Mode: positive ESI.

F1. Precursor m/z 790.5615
(184.072; 21.0) [C5H15NO4P+]
(650.439; 0.9) [C33H65NO9P+]
(690.475; 1.6)
(772.553; 15.3)
(788.018; 0.5)
(790.564; 100.0) [C42H81NO10P+ precursor]
Call: Best ion formula, uncertain: C42H81NO10P+. This scan alone may not settle the call. tR 221 s.

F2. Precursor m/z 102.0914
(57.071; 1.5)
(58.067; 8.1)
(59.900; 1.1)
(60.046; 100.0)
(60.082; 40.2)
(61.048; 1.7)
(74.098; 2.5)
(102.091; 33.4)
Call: Best ion formula, uncertain: C5H12NO+. tR 209 s.

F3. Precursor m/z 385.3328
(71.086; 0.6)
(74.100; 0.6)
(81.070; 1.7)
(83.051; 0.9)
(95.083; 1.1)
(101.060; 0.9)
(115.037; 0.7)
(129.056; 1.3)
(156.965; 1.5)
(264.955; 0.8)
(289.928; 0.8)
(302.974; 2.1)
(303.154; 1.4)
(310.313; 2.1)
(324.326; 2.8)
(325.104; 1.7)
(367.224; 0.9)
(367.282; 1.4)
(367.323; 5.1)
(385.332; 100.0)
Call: Best ion formula, uncertain: C23H45O4+. Another ion of the same compound would help confirm this. tR 209 s.

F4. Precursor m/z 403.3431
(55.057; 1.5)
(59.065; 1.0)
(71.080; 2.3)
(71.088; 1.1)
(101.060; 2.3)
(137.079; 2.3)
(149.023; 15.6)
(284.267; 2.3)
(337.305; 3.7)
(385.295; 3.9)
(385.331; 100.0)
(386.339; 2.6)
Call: Losses from the precursor: H2O to 385.331. Candidate ion formulas, none certain: C23H47O5+ (59% of fragment height); C24H43N4O+ (40% of fragment height). Top candidate: [M+H]+ of C23H46O5. tR 212 s.

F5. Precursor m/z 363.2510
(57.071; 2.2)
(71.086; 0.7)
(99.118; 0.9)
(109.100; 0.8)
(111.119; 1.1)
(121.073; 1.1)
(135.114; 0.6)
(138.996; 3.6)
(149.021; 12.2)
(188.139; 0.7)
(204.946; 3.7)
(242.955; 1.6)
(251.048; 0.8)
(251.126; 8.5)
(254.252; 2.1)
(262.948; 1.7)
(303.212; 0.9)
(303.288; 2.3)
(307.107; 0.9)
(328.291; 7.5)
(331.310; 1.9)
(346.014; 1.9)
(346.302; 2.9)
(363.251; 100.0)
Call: Best ion formula, uncertain: C20H36NaO4+. tR 209 s.

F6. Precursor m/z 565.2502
(159.081; 0.7)
(193.039; 0.7)
(205.040; 0.6)
(215.142; 3.0) [C15H19O+]
(223.051; 13.6) [C11H12O3P+]
(227.081; 0.8)
(239.046; 2.0) [C11H12O4P+]
(241.058; 1.7)
(271.203; 2.9)
(279.113; 8.3)
(279.133; 0.5)
(297.126; 2.9)
(321.028; 0.7)
(335.176; 2.8)
(337.130; 0.7)
(377.091; 2.1) [C15H23O7P2+]
(397.057; 3.0) [C17H19O7P2+]
(444.902; 0.6)
(453.122; 9.9) [C21H27O7P2+]
(455.135; 0.9)
(505.291; 0.7)
(505.352; 1.1)
(509.186; 26.4) [C25H35O7P2+ (loss of C4H8)]
(530.890; 2.5)
(533.437; 0.9)
(547.420; 1.2)
(565.248; 100.0) [C29H43O7P2+ precursor]
Call: Best ion formula, uncertain: C29H43O7P2+. tR 210 s.

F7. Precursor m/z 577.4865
(81.075; 1.2)
(95.086; 1.3)
(107.084; 1.1)
(119.085; 1.6)
(171.102; 2.9) [C9H15O3+]
(261.224; 1.5)
(277.215; 1.5)
(279.231; 2.7) [C18H31O2+]
(307.260; 1.4)
(391.357; 4.0) [C26H47O2+]
(398.202; 1.5)
(405.377; 4.2)
(415.358; 1.7)
(417.374; 1.1)
(419.390; 10.7) [C28H51O2+]
(425.340; 1.1)
(433.359; 1.1)
(435.348; 2.2) [C27H47O4+]
(435.380; 1.1)
(443.391; 1.2)
(443.413; 1.5)
(447.345; 1.6)
(449.359; 4.1)
(457.204; 1.2)
(477.391; 2.0) [C30H53O4+]
(489.389; 2.0)
(517.458; 3.8) [C34H61O3+ (loss of C2H4O2)]
(523.447; 6.1) [C36H59O2+ (loss of 3 H2O)]
(523.462; 2.9)
(525.894; 1.7)
(532.276; 4.3)
(541.467; 6.0)
(559.356; 1.3)
(559.473; 44.5) [C36H63O4+ (loss of H2O)]
(575.625; 3.5)
(577.483; 100.0) [C36H65O5+ precursor]
Call: Best ion formula, uncertain: C36H65O5+. tR 200 s.

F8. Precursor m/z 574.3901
(86.097; 0.6)
(104.106; 4.9) [C5H14NO+]
(146.980; 1.9)
(149.023; 0.7)
(205.084; 0.5)
(277.215; 2.6) [C18H29O2+]
(279.157; 0.8)
(279.231; 3.3) [C18H31O2+]
(295.225; 0.6)
(369.334; 3.2) [C23H45O3+]
(391.329; 0.5)
(402.338; 0.5)
(411.311; 0.9)
(460.350; 1.6)
(471.307; 0.6)
(473.362; 1.0)
(515.312; 43.3) [C25H49NaO7P+ (loss of C3H9N)]
(521.436; 0.6)
(539.447; 2.4)
(556.445; 2.1)
(557.457; 12.0)
(572.550; 1.0)
(572.618; 0.6)
(574.385; 100.0) [C28H58NNaO7P+ precursor]
Call: Likely formula C28H58NO7P ([M+Na]+, ion C28H58NNaO7P+). Class: Glycerophospholipids. tR 205 s.

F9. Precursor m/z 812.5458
(184.072; 3.0)
(594.279; 0.5)
(629.477; 12.4)
(753.470; 20.1) [C39H71NaO10P+ (loss of C3H9N)]
(794.530; 1.5) [C42H78NNaO9P+ (loss of H2O)]
(809.928; 0.8)
(812.544; 100.0) [C42H80NNaO10P+ precursor]
Call: Best ion formula, uncertain: C42H80NNaO10P+. Another ion of the same compound would help confirm this. tR 218 s.

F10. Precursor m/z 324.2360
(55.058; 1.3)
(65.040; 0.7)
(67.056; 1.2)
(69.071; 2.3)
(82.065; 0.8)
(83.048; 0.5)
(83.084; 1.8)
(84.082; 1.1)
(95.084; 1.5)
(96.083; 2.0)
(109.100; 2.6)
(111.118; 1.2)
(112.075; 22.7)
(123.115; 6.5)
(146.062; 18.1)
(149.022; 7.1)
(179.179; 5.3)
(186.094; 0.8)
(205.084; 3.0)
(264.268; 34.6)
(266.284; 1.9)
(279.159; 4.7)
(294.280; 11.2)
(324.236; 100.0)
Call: Candidate ion formulas, none certain: C19H34NOS+ (48% of fragment height). Top candidate: [M+H]+ of C19H33NOS. Under C19H34NOS+: assigned ions: 264.268 C18H34N+, 179.179 C13H23+, 146.062 C6H12NOS+, 112.075 C6H10NO+, 83.084 C6H11+, 69.071 C5H9+. tR 211 s.

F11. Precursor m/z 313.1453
(65.040; 4.2)
(91.054; 77.7) [C7H7+]
(99.079; 2.1)
(119.095; 1.2)
(121.026; 2.3)
(149.022; 100.0) [C8H5O3+]
(157.104; 1.3)
(205.086; 24.5) [C12H13O3+]
(210.933; 2.3)
(239.066; 3.7)
(281.244; 3.6)
Call: Likely Benzyl butyl phthalate, CCCCOC(=O)c1ccccc1C(=O)OCc1ccccc1 or a close isomer (C19H20O4, [M+H]+). Class: Benzene and substituted derivatives. tR 211 s.
Ranked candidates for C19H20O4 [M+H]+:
  Benzyl butyl phthalate, CCCCOC(=O)c1ccccc1C(=O)OCc1ccccc1, p=0.90
  other, p=0.10

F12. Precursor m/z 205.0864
(65.039; 4.2) [C5H5+]
(84.993; 4.3)
(93.032; 10.6)
(103.003; 3.5)
(118.083; 3.8)
(121.028; 19.7) [C7H5O2+ (loss of C5H8O)]
(128.958; 1.3)
(145.003; 1.4)
(149.022; 100.0) [C8H5O3+ (loss of C4H8)]
(161.104; 4.4)
(205.083; 15.7) [C12H13O3+ precursor]
Call: Likely Monobutyl phthalate, CCCCOC(=O)c1ccccc1C(=O)O or a close isomer (C12H14O4, [M+H-H2O]+). Class: Benzene and substituted derivatives. tR 214 s.
Ranked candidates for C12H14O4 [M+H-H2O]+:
  Monobutyl phthalate, CCCCOC(=O)c1ccccc1C(=O)O, p=0.40
  other, p=0.60

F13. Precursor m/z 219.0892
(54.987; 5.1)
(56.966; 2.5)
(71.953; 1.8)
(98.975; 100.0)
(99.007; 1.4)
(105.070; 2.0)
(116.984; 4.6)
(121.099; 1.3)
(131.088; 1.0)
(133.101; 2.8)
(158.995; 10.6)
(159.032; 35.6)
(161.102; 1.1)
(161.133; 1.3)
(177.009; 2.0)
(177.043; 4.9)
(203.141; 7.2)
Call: Reads as metal adduct ion. tR 219 s.

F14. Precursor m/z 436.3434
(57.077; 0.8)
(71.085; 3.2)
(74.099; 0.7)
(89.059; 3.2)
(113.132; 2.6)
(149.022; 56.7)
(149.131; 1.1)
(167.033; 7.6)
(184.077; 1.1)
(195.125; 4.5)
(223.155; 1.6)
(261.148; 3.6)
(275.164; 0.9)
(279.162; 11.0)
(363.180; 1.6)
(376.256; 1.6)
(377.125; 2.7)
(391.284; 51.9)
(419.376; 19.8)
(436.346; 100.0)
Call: Losses from the precursor: C2H7N to 391.284. Fragments with one fitting formula: 71.085 C5H11+. tR 220 s.

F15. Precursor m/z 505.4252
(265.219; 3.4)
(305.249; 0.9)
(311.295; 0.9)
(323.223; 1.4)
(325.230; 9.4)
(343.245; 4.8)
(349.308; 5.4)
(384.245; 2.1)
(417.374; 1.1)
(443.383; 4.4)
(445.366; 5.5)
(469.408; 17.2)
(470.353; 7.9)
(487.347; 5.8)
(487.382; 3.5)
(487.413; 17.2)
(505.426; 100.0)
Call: Best ion formula, uncertain: C32H57O4+. tR 200 s.

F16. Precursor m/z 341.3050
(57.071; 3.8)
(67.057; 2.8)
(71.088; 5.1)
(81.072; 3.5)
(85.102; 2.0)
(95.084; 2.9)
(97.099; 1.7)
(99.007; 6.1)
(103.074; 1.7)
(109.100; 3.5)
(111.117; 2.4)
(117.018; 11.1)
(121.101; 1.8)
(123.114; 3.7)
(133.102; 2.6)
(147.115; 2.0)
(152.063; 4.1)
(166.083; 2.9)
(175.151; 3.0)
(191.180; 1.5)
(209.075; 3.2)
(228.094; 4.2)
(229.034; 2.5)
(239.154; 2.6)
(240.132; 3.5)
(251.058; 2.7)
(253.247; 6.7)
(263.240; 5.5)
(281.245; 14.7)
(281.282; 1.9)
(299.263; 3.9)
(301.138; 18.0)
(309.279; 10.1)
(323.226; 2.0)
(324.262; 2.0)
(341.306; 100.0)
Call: Best ion formula, uncertain: C21H41O3+. tR 212 s.

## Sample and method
Run type: pooled QC
Study: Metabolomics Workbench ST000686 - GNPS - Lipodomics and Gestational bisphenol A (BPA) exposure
